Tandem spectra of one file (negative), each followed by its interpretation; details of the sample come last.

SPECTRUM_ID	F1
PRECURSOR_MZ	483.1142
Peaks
57.035(400) C3H5O-
73.029(400) C3H5O2-
127.004(720) C5H3O4-
176.012(1020)
177.019(9999) C9H5O4-
178.023(520)
189.004(910) C6H5O7-
339.072(3159) C15H15O9- (loss of C6H8O4)
381.083(1280) C17H17O10- (loss of C4H6O3)
483.114(380) C21H23O13- (precursor)
$$$$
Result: Tentatively CC(O)(CC(=O)O)CC(=O)OCC1OC(Oc2cc3ccc(=O)oc3cc2O)C(O)C(O)C1O or a related isomer (C21H24O13, [M-H]-). Class: Coumarins and derivatives. Collision energy 27.5.
Candidates for C21H24O13 [M-H]-, with the chance of each: CC(O)(CC(=O)O)CC(=O)OCC1OC(Oc2cc3ccc(=O)oc3cc2O)C(O)C(O)C1O, p=0.35; something else, p=0.65

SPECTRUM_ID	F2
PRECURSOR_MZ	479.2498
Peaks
59.014(9999) C2H3O2-
87.045(430) C4H7O2-
$$$$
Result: Ion formula probably C22H39O11-. Collision energy 27.5.

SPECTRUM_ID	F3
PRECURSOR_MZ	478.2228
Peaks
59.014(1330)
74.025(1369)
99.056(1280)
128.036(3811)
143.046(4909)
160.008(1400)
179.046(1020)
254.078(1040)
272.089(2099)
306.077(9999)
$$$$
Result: Tentative formulas, best first: C20H36N3O8S- (score 0.65, explains 93%). Top candidate: [M-H]- of C20H37N3O8S. If C20H36N3O8S-: fragment formulas: 306.077 C10H16N3O6S-, 272.089 C10H14N3O6-, 254.078 C10H12N3O5-, 179.046 C8H7N2O3-, 160.008 C5H6NO3S-, 143.046 C5H7N2O3-, 128.036 C5H6NO3-, 99.056 C4H7N2O-, 74.025 C2H4NO2-, 59.014 C2H3O2-. Collision energy 27.5.

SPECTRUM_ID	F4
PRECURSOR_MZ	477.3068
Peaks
59.014(1670) C2H3O2-
71.014(2049) C3H3O2-
113.025(1210) C5H5O3-
255.233(9999) C16H31O2-
256.235(950)
269.248(9101) C17H33O2-
270.252(1180)
279.233(710) C18H31O2- (loss of C6H14O7)
297.243(2030) C18H33O3- (loss of C6H12O6)
301.035(880)
$$$$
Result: Ion formula probably C24H45O9-. Collision energy 27.5.

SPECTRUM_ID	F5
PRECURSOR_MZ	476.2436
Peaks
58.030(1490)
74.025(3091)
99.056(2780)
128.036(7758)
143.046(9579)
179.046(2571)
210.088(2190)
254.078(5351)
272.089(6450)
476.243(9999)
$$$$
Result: Small ions: 143.046 C5H7N2O3-, 128.036 C5H6NO3-, 99.056 C4H7N2O-, 74.025 C2H4NO2-, 58.030 C2H4NO-. Possible markers: 74.025 (glycinate). Tentative formulas, best first: C21H38N3O7S- (score 0.14, explains 100%). Collision energy 27.5.

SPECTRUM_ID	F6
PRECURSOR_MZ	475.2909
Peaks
59.014(8329) C2H3O2-
61.988(2440)
71.014(8891) C3H3O2-
78.959(2049)
89.025(9999) C3H5O3-
101.025(2619) C4H5O3-
179.056(3100) C6H11O6-
277.218(2220) C18H29O2- (loss of C6H14O7)
279.233(4021) C18H31O2- (loss of C6H12O7)
295.228(6381) C18H31O3- (loss of C6H12O6)
$$$$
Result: Ion formula probably C24H43O9-. Collision energy 27.5.

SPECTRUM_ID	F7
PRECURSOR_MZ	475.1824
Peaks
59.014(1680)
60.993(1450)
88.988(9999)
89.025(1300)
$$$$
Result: Tentative formulas, best first: C21H31O12- (score 0.73, explains 83%); C22H27N4O8- (score 0.26, explains 87%). If C21H31O12-: fragments: 89.025 C3H5O3-, 88.988 C2HO4-, 60.993 CHO3-, 59.014 C2H3O2-. Collision energy 27.5.

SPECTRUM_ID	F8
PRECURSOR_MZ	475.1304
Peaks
71.014(1529) C3H3O2-
72.993(350)
89.024(370)
115.004(4121) C4H3O4-
132.031(640)
132.947(510)
133.014(9999) C4H5O5-
133.051(1030) C5H9O4-
341.108(410)
377.087(480)
$$$$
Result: Ion formula probably C16H27O16-. Collision energy 27.5.

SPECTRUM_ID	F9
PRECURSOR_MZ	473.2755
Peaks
59.014(5209) C2H3O2-
61.988(9999)
71.014(5917) C3H3O2-
89.024(6601) C3H5O3-
101.025(1629) C4H5O3-
113.025(1360) C5H5O3-
119.035(910) C4H7O4-
179.056(2090) C6H11O6-
275.202(2060) C18H27O2- (loss of C6H14O7)
293.212(2469) C18H29O3- (loss of C6H12O6)
$$$$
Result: Ion formula probably C24H41O9-. Class: Fatty Acyls. Collision energy 27.5.

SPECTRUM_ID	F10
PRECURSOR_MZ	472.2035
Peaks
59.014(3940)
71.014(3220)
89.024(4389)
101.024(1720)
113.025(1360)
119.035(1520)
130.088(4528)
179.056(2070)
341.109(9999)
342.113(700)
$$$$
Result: Small ions: 130.088 C6H12NO2-, 119.035 C4H7O4-, 113.025 C5H5O3-, 101.024 C4H5O3-, 89.024 C3H5O3-, 71.014 C3H3O2-, 59.014 C2H3O2-. Possible markers: 89.024 (lactate). Collision energy 27.5.

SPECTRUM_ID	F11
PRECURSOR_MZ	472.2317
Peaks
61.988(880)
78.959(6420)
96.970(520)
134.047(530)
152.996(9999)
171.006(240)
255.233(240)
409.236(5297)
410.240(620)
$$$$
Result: Tentative formulas, best first: C19H39NO10P- (score 0.71, explains 87%). If C19H39NO10P-: assigned ions: 152.996 C3H6O5P-, 96.970 H2O4P-, 78.959 O3P-. Collision energy 27.5.

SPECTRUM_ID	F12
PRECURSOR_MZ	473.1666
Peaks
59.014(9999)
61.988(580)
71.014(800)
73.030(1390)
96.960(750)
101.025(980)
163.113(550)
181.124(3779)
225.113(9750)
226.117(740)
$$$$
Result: Small ions: 163.113 C11H15O-, 101.025 C4H5O3-, 73.030 C3H5O2-, 71.014 C3H3O2-, 59.014 C2H3O2-. Tentative formulas, best first: C22H25N4O8- (score 0.17, explains 93%). Collision energy 27.5.

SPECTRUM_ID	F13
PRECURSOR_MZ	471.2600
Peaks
59.014(3010) C2H3O2-
71.014(2409) C3H3O2-
73.029(1810) C3H5O2-
101.024(900) C4H5O3-
113.025(1379) C5H5O3-
245.191(2209) C17H25O-
249.186(9999) C16H25O2-
263.201(5239) C17H27O2-
273.186(1010) C18H25O2- (loss of C6H14O7)
291.197(2649) C18H27O3- (loss of C6H12O6)
$$$$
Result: Ion formula probably C24H39O9-. Collision energy 27.5.

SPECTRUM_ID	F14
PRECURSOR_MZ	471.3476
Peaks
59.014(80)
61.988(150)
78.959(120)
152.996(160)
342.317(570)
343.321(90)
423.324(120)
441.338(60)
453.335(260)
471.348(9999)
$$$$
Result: Ion formula probably C30H47O4-. Collision energy 27.5.

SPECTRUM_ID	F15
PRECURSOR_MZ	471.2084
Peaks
59.014(4519) C2H3O2-
71.014(4680) C3H3O2-
73.030(3410) C3H5O2-
88.988(5629) C2HO4-
101.025(3859) C4H5O3-
134.038(3159) C8H6O2-•
178.027(2450) C9H6O4-•
193.051(9369) C10H9O4-
279.145(2580) C12H23O7- (loss of C7H12O6)
411.187(9999) C17H31O11- (loss of C2H4O2)
$$$$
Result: Ion formula probably C19H35O13-. Collision energy 27.5.

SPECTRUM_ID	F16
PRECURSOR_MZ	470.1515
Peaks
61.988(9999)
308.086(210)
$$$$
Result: Tentative formulas, best first: C28H25NO4P- (score 0.67, explains 100%); C27H21FN3O4- (score 0.29, explains 100%). Collision energy 27.5.

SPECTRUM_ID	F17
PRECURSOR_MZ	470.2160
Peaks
61.988(950)
78.959(9677) O3P-
96.969(1030) H2O4P-
152.996(9999) C3H6O5P-
153.999(280)
171.006(9228) C3H8O6P-
256.234(320)
407.220(3269)
408.224(390)
$$$$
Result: Ion formula probably C19H37NO10P-. Collision energy 27.5.

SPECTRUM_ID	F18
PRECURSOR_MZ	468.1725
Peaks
57.035(1930) C3H5O-
59.014(1720) C2H3O2-
61.988(9999)
93.035(1680) C6H5O-
94.038(720)
99.045(2140) C5H7O2-
101.024(910) C4H5O3-
173.046(820) C7H9O5-
405.175(990)
450.149(950)
$$$$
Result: Ion formula probably C18H30NO13-. Collision energy 27.5.

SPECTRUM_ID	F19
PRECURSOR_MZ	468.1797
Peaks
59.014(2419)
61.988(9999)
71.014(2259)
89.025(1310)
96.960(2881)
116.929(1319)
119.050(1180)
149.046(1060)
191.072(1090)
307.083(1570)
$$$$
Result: Small ions: 149.046 C5H9O5-, 89.025 C3H5O3-, 71.014 C3H3O2-, 59.014 C2H3O2-. Tentative formulas, best first: C21H30N3O7S- (score 0.21, explains 88%). Collision energy 27.5.

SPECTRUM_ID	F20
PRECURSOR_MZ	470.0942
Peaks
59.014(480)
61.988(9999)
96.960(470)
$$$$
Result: Tentative formulas, best first: C20H24NO8S2- (score 0.16, explains 83%). Collision energy 27.5.

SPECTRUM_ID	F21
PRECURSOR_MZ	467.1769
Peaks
59.014(7670) C2H3O2-
61.988(6860)
71.014(9999) C3H3O2-
89.024(8378) C3H5O3-
99.009(3340) C4H3O3-
101.025(3540) C4H5O3-
125.025(3169) C6H5O3-
233.066(2690) C9H13O7-
349.114(7319) C14H21O10- (loss of C5H10O3)
407.155(5161) C17H27O11- (loss of C2H4O2)
$$$$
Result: Ion formula probably C19H31O13-. Collision energy 27.5.

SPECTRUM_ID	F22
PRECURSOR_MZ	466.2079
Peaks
57.034(2190) C3H5O-
61.988(1250)
109.030(2690) C6H5O2-
121.030(4170) C7H5O2-
126.093(8930) C7H12NO-
140.072(930) C7H10NO2-
248.129(9999) C14H18NO3-
304.155(8730) C17H22NO4- (loss of C6H10O5)
305.158(880)
466.208(1730) C23H32NO9- (precursor)
$$$$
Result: Ion formula probably C23H32NO9-. Collision energy 27.5.

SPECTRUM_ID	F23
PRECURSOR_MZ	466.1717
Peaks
61.988(880)
96.960(1090)
96.970(600)
121.030(1440) C7H5O2-
139.040(9999) C7H7O3-
164.071(570) C9H10NO2-
248.129(800) C14H18NO3-
267.087(580) C13H15O6- (loss of C9H13NO4)
301.093(1860) C13H17O8- (loss of C9H11NO2)
305.188(790)
$$$$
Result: Ion formula probably C22H28NO10-. Collision energy 27.5.

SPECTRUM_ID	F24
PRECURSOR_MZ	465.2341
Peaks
57.034(1110) C3H5O-
59.014(9999) C2H3O2-
61.988(1429)
89.024(1080) C3H5O3-
109.030(1190) C6H5O2-
121.030(1930) C7H5O2-
126.093(3711)
189.004(1240) C6H5O7-
248.129(4499)
304.155(4350)
$$$$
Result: Ion formula probably C21H37O11-. Collision energy 27.5.

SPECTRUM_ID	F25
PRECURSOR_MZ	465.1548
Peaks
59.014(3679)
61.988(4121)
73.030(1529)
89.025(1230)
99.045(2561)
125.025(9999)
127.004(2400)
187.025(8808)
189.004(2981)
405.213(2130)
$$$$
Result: Small ions: 127.004 C5H3O4-, 125.025 C6H5O3-, 99.045 C5H7O2-, 89.025 C3H5O3-, 73.030 C3H5O2-, 59.014 C2H3O2-. Collision energy 27.5.

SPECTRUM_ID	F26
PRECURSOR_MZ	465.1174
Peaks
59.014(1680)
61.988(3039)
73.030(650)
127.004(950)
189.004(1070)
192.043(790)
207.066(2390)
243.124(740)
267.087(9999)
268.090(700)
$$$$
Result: Small ions: 127.004 C5H3O4-, 73.030 C3H5O2-, 59.014 C2H3O2-. Tentative formulas, best first: C20H22ClN4O7- (score 0.10, explains 100%). Collision energy 27.5.

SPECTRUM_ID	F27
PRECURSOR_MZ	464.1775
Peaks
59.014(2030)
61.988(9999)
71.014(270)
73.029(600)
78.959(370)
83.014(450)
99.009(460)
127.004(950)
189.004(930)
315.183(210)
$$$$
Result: Tentative formulas, best first: C19H30NO12- (score 0.78, explains 90%). If C19H30NO12-: fragment formulas: 189.004 C6H5O7-, 127.004 C5H3O4-, 99.009 C4H3O3-, 83.014 C4H3O2-, 73.029 C3H5O2-, 59.014 C2H3O2-. Collision energy 27.5.

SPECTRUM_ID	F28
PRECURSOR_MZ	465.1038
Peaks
57.034(840) C3H5O-
61.988(1020)
71.014(480) C3H3O2-
73.029(5200) C3H5O2-
78.919(830)
83.014(3679) C4H3O2-
99.009(3278) C4H3O3-
127.004(8368) C5H3O4-
142.999(530) C5H3O5-
189.004(9999) C6H5O7-
$$$$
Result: Ion formula probably C21H21O12-. Collision energy 27.5.

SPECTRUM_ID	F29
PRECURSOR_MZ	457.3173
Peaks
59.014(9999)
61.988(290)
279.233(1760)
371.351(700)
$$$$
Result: Tentative formulas, best first: C25H45O7- (score 0.66, explains 67%); C26H41N4O3- (score 0.11, explains 75%). If C25H45O7-: assigned ions: 279.233 C18H31O2-, 59.014 C2H3O2-. Collision energy 27.5.

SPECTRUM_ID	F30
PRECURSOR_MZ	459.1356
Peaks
73.029(3789) C3H5O2-
99.009(480) C4H3O3-
116.973(290)
117.020(9999) C4H5O4-
118.023(240)
$$$$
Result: Ion formula probably C16H27O15-. Collision energy 27.5.

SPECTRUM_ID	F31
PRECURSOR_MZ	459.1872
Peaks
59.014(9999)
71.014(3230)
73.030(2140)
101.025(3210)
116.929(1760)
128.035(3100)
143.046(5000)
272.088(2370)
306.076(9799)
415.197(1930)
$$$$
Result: The ion is C21H31O11-. Collision energy 27.5.

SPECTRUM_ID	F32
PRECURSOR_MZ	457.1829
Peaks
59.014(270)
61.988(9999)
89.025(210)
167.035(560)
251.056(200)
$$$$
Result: Tentative formulas, best first: C20H29N2O10- (score 0.26, explains 96%). Collision energy 27.5.

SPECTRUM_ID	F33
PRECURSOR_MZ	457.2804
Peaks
59.014(7719) C2H3O2-
61.988(1949)
71.014(7880) C3H3O2-
89.025(9999) C3H5O3-
101.025(1839) C4H5O3-
113.025(2049) C5H5O3-
179.056(3020) C6H11O6-
277.217(6220) C18H29O2- (loss of C6H12O6)
370.348(2430)
371.352(4660)
$$$$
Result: Ion formula probably C24H41O8-. Collision energy 27.5.

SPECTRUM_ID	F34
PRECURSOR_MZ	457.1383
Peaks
59.014(1140) C2H3O2-
71.014(220)
96.960(9999) HO4S-
353.127(200)
369.123(360)
371.138(7807) C14H27O9S- (loss of C3H2O3)
372.141(600)
413.149(6118) C16H29O10S- (loss of CO2)
414.152(610)
457.134(2390) C17H29O12S- (precursor)
$$$$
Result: Ion formula probably C17H29O12S-. Collision energy 27.5.

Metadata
Source given for the study: Coriandrum sativum
Mass spectrometer: Q Exactive
Dataset: Reference metabolome of Coriandrum sativum, several tissues, redundant spectra removed
